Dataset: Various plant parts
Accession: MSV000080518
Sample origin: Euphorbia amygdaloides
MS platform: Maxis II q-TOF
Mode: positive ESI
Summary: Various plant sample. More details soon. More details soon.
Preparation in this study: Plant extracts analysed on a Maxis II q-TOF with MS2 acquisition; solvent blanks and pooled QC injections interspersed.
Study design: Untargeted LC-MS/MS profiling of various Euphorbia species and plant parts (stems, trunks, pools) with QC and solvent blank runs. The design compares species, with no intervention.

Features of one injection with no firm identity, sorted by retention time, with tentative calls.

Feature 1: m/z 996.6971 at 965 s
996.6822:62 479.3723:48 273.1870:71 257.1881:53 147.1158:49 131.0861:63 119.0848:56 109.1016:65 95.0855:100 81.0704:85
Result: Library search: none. No formula scored well. Fragments with one fitting formula: 147.1158 C11H15+, 119.0848 C9H11+, 95.0855 C7H11+.

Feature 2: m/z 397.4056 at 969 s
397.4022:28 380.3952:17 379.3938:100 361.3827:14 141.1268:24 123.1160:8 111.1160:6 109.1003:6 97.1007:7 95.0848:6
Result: Ion C26H53O2+, likely [M+H]+ of C26H52O2; structure open.

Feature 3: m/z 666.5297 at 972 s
616.4969:15 615.4941:55 597.4848:15 532.4012:20 531.4009:94 491.3712:34[C30H51O5+] 337.2716:100[C21H37O3+] 335.2566:58[C21H35O3+] 263.2350:14[C18H31O+] 261.2195:27[C18H29O+]
Result: Best ion formula, uncertain: C39H72NO7+.

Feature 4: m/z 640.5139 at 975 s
589.4788:45 467.3709:68[C28H51O5+] 349.2366:20[C21H33O4+] 333.2408:43[C21H33O3+] 313.2719:100[C19H37O3+] 275.1984:22[C18H27O2+] 259.2044:55[C18H27O+] 241.1940:12[C18H25+] 147.1158:13[C11H15+] 109.1000:15[C8H13+]
Result: Best ion formula, uncertain: C37H70NO7+. This ion alone may not settle the call. (p = 0.73)

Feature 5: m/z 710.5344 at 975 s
442.3739:40 441.3705:100[C30H49O2+] 421.3412:36 217.1947:37[C16H25+] 203.1792:75[C15H23+] 191.1770:53 189.1621:39[C14H21+] 147.1168:49[C11H15+] 135.1149:37 121.1010:46
Result: Best ion formula, uncertain: C44H72NO6+. (p = 0.75)

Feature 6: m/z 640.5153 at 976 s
589.4799:48 468.3741:15 467.3708:77[C28H51O5+] 349.2358:23[C21H33O4+] 333.2410:43[C21H33O3+] 313.2725:100[C19H37O3+] 275.1995:23[C18H27O2+] 259.2044:54[C18H27O+] 147.1163:13[C11H15+] 109.1002:14[C8H13+]
Result: Best ion formula, uncertain: C37H70NO7+. This spectrum alone may not be enough to confirm it. (p = 0.61)

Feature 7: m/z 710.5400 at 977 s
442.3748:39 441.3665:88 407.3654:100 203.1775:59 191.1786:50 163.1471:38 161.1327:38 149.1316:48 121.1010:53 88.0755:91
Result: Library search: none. No formula scored well. Fragments with one fitting formula: 163.1471 C12H19+, 149.1316 C11H17+, 88.0755 C4H10NO+.

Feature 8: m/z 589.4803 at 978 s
421.3440:15 333.2400:58[C21H33O3+] 313.2701:66 260.2080:17 259.2038:100[C18H27O+] 231.2121:26 161.1320:18 133.1028:14 119.0840:20[C9H11+] 109.1006:22[C8H13+]
Result: Ion C37H65O5+, likely [M+H]+ of C37H64O5; structure open. This scan alone may not settle the call. (p = 0.89)

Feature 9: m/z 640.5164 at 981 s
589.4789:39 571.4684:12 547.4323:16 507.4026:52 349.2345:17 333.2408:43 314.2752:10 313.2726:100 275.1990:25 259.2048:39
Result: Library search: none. Formula candidates: C37H70NO7+, score 0.18.

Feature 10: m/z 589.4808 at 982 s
589.4746:36[C37H65O5+ (precursor)] 333.2371:62 313.2706:90[C19H37O3+] 259.2050:100[C18H27O+] 241.1939:24[C18H25+] 231.2108:13 161.1280:18 147.1160:22[C11H15+] 133.1005:17 95.0836:13
Result: Ion C37H65O5+, likely [M+H]+ of C37H64O5; structure open. Likely class: Glycerolipids. This scan alone may not settle the call. (p = 0.93)

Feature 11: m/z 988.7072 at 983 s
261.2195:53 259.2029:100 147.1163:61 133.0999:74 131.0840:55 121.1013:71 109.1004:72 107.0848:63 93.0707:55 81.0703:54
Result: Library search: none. No formula scored well. Fragments with one fitting formula: 147.1163 C11H15+, 109.1004 C8H13+, 107.0848 C8H11+.

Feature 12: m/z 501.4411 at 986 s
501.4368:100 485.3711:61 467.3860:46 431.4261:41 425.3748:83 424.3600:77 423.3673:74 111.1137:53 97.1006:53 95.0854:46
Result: Composition C32H57N2O2+; not identified further. This ion alone may not settle the call.

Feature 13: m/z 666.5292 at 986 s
615.4935:55 533.4150:70[C33H57O5+] 493.3867:35[C30H53O5+] 349.2347:20[C21H33O4+] 339.2874:100[C21H39O3+] 333.2415:42[C21H33O3+] 275.1995:31[C18H27O2+] 259.2058:51 147.1166:17[C11H15+] 121.1000:21
Result: Best ion formula, uncertain: C39H72NO7+.

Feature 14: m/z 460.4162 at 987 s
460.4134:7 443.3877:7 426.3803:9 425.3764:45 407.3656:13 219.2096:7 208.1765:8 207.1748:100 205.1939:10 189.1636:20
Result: Ion C30H54NO2+, likely [M+NH4]+ of C30H50O2; structure open.

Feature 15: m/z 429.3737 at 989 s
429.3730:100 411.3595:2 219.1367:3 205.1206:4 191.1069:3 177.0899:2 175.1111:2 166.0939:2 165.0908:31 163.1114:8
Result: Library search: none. Formula candidates: C29H49O2+, score 0.81. If C29H49O2+: peaks explained: 411.3595 C29H47O+, 219.1367 C14H19O2+, 205.1206 C13H17O2+, 177.0899 C11H13O2+, 175.1111 C12H15O+, 165.0908 C10H13O2+, 163.1114 C11H15O+.

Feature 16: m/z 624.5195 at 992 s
590.4827:14 589.4786:59[C37H65O5+ (H2O + NH3 lost)] 571.4667:20[C37H63O4+ (2 H2O + NH3 lost)] 334.2437:11 333.2411:77[C21H33O3+] 314.2744:12 313.2719:100[C19H37O3+] 259.2043:79[C18H27O+] 241.1931:19[C18H25+] 147.1163:14[C11H15+]
Result: Best ion formula, uncertain: C37H70NO6+.

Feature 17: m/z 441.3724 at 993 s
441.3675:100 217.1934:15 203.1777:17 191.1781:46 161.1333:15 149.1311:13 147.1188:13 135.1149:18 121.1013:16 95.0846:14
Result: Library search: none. No formula scored well. Fragments with one fitting formula: 149.1311 C11H17+, 95.0846 C7H11+.

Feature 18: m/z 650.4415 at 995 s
181.1210:27[C11H17O2+] 165.1259:88[C11H17O+] 161.0949:36[C11H13O+] 145.1004:33[C11H13+] 123.1159:67[C9H15+] 123.0784:30 121.1008:27 109.0637:22[C7H9O+] 95.0843:32[C7H11+] 95.0488:100[C6H7O+]
Result: Best ion formula, uncertain: C40H60NO6+. This ion alone may not settle the call. (p = 0.54)

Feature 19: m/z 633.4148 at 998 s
633.4107:43[C40H57O6+ (precursor)] 615.3953:15 209.1498:20 165.1260:100[C11H17O+] 161.0960:13[C11H13O+] 147.1158:14[C11H15+] 143.1051:27[C8H15O2+] 123.1197:21 109.0993:17 95.0487:26[C6H7O+]
Result: Best ion formula, uncertain: C40H57O6+. (p = 0.81)

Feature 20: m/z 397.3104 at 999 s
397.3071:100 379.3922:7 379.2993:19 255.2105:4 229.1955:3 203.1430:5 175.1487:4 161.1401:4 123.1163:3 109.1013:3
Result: Best ion formula, uncertain: C27H41O2+.

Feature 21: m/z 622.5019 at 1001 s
588.4665:24 587.4633:88[C37H63O5+ (H2O + NH3 lost)] 350.2397:8 349.2352:64[C21H33O4+] 313.2731:100[C19H37O3+] 275.2000:41[C18H27O2+] 159.1146:8 145.1009:9[C11H13+] 121.1017:10 109.1006:10[C8H13+]
Result: Best ion formula, uncertain: C37H68NO6+.

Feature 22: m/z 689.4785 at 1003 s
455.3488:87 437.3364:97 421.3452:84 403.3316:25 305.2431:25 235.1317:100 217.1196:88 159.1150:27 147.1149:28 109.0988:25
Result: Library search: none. No formula scored well.

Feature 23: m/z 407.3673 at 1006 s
407.3639:100[C30H47+ (precursor)] 229.1920:16 203.1783:23[C15H23+] 191.1777:19[C14H23+] 189.1624:12[C14H21+] 177.1642:13 161.1336:13 135.1169:15[C10H15+] 109.1005:25[C8H13+] 95.0847:20[C7H11+]
Result: Ion C30H47+, likely [M+H-2H2O]+ of C30H50O2; structure open. This scan alone may not settle the call. (p = 0.73)

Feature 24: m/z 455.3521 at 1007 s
455.3493:100[C30H47O3+ (precursor)] 437.3366:16 421.3448:22 251.1983:13[C16H27O2+] 205.1940:18[C15H25+] 165.1262:11[C11H17O+] 157.1223:16[C9H17O2+] 147.1168:8[C11H15+] 121.1009:9 109.1005:14[C8H13+]
Result: Composition C30H47O3+; not identified further. (p = 0.96)

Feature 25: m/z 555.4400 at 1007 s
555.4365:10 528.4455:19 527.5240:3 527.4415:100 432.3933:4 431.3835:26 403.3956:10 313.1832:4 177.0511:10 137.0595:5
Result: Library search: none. No formula scored well. Precursor loses CO to 527.4415. Fragments with one fitting formula: 137.0595 C8H9O2+.

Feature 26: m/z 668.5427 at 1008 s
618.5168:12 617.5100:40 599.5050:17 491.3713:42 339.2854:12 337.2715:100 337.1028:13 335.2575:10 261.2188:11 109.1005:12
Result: Best ion formula, uncertain: C39H74NO7+.

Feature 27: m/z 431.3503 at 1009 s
431.3498:100[C28H47O3+ (precursor)] 413.3370:4 235.1334:3 221.1171:5 207.1020:8 193.0849:4[C11H13O3+] 167.0695:40[C9H11O3+] 165.0904:5[C10H13O2+] 165.0544:2[C9H9O3+] 151.0761:4
Result: Best ion formula, uncertain: C28H47O3+. This scan alone may not settle the call. (p = 0.83)

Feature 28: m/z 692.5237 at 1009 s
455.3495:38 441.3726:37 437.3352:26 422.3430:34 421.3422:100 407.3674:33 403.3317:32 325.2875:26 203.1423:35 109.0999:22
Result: Best ion formula, uncertain: C44H70NO5+. This ion alone may not settle the call.

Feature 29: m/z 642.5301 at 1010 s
591.4942:17 573.4843:29 508.4058:18 507.4020:100 467.3695:13[C28H51O5+] 351.2516:12[C21H35O4+] 335.2560:47[C21H35O3+] 313.2722:87[C19H37O3+] 277.2140:11[C18H29O2+] 261.2195:36[C18H29O+]
Result: Ion C37H72NO7+, likely [M+NH4]+ of C37H68O7; structure open. This scan alone may not settle the call. (p = 0.71)

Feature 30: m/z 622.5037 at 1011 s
588.4646:28 587.4628:100[C37H63O5+ (H2O + NH3 lost)] 349.2336:41 314.2746:5 313.2718:55[C19H37O3+] 276.2030:6 275.1992:64[C18H27O2+] 219.1740:45[C15H23O+] 149.1310:5[C11H17+] 95.0851:5[C7H11+]
Result: Best ion formula, uncertain: C37H68NO6+.

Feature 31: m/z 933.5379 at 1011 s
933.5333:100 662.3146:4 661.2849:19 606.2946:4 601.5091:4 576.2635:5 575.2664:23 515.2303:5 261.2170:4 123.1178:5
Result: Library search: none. No formula scored well.

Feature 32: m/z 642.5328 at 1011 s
591.4946:15 573.4852:20 508.4049:16 507.4038:100 467.3713:30[C28H51O5+] 351.2520:13[C21H35O4+] 335.2568:45[C21H35O3+] 313.2732:82[C19H37O3+] 277.2153:10[C18H29O2+] 261.2204:38[C18H29O+]
Result: Best ion formula, uncertain: C37H72NO7+. This scan alone may not settle the call. (p = 0.74)

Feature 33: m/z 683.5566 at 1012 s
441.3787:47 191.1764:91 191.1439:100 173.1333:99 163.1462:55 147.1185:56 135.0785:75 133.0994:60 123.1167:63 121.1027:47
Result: Best ion formula, uncertain: C39H75N2O7+. This ion alone may not settle the call.

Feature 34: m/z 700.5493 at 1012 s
226.1514:8 225.1475:100[C13H21O3+] 191.1426:27[C13H19O+] 173.1315:22[C13H17+] 149.0951:12[C10H13O+] 147.1177:8 135.0797:51[C9H11O+] 133.1004:20 131.0836:9 107.0841:9[C8H11+]
Result: Best ion formula, uncertain: C43H74NO6+. (p = 0.64)
